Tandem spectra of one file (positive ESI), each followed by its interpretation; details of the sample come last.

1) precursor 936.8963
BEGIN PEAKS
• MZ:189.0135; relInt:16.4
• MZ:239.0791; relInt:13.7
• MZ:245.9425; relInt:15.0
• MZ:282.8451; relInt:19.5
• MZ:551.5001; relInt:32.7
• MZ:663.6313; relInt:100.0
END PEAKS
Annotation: Likely formula C59H114O6 ([M+NH4]+, ion C59H118NO6+). Likely class: Glycerolipids. Confidence 0.86.
Assigned peaks: m/z 663.6313 C43H83O4+

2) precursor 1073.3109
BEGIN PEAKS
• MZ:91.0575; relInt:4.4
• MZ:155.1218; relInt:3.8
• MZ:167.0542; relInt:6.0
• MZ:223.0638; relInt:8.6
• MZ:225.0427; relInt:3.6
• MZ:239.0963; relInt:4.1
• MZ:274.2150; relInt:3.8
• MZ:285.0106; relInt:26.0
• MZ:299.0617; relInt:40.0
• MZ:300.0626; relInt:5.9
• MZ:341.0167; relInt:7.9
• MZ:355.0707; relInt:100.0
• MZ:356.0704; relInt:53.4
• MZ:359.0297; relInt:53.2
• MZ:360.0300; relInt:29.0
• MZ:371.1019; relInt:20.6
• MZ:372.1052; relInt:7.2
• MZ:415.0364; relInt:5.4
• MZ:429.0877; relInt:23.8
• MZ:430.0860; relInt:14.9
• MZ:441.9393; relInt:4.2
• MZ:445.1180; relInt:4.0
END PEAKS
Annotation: Reads as siloxane background ion. Confidence 0.95.

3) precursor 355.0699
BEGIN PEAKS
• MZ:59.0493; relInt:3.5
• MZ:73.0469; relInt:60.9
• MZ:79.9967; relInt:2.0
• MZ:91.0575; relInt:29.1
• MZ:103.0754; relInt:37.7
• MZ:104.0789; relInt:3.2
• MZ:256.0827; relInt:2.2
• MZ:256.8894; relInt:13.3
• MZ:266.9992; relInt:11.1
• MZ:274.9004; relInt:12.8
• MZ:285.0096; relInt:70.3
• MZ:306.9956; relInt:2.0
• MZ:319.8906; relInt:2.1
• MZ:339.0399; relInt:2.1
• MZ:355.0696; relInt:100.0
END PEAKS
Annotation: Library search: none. Formula: undetermined. Fragments with one fitting formula: 103.0754 C5H11O2+, 59.0493 C3H7O+.

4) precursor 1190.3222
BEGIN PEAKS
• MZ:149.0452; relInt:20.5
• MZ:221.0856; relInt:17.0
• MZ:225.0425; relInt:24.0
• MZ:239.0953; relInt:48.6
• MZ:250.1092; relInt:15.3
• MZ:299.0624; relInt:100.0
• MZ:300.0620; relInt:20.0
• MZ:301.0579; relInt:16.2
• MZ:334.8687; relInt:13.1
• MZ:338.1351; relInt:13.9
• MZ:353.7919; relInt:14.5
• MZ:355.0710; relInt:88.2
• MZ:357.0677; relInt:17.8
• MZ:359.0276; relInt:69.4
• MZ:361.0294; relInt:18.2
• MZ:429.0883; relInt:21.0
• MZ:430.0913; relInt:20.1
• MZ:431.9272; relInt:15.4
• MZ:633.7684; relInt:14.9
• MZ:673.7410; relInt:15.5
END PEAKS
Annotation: Reads as siloxane background ion. Confidence 0.95.

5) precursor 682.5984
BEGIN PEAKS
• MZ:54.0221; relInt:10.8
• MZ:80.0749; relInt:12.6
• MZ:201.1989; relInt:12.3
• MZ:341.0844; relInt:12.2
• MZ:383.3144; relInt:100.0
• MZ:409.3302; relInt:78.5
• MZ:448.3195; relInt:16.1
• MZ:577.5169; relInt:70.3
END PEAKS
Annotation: The ion is C41H80NO6+.

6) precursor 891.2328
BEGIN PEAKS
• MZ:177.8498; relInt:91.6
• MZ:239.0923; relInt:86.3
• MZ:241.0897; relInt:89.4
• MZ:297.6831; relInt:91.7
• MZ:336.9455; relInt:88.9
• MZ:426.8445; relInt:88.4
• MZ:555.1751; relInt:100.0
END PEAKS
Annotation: Ion formula probably C42H44NaO20+.

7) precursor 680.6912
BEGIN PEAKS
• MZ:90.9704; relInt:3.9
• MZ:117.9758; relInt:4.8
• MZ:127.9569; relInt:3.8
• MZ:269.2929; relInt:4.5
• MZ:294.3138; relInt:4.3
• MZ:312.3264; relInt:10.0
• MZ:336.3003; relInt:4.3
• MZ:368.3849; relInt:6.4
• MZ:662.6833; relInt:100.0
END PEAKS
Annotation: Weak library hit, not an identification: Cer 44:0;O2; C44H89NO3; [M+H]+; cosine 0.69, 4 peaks. Tentative formulas, best first: C44H90NO3+ (score 0.95, explains 47%). Top candidate: [M+H]+ of C44H89NO3. Assuming C44H90NO3+: assigned ions: 662.6833 C44H88NO2+, 312.3264 C20H42NO+.

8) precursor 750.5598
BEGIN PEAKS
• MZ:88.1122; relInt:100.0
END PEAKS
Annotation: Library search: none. Tentative formulas, best first: C47H77NO4P+ (score 0.12, explains 74%). Fragments with one fitting formula: 88.1122 C5H14N+.

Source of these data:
Organism: Homo sapiens
MS platform: Thermo Q Exactive Orbitrap
This injection: material: LNCaP AI cells; method: positive polarity, reversed-phase C18; extract: butanol-methanol (1:1); chromatography: Reversed phase; Acquity CSH C18 (100 x 2.1mm, 1.7um)
Study: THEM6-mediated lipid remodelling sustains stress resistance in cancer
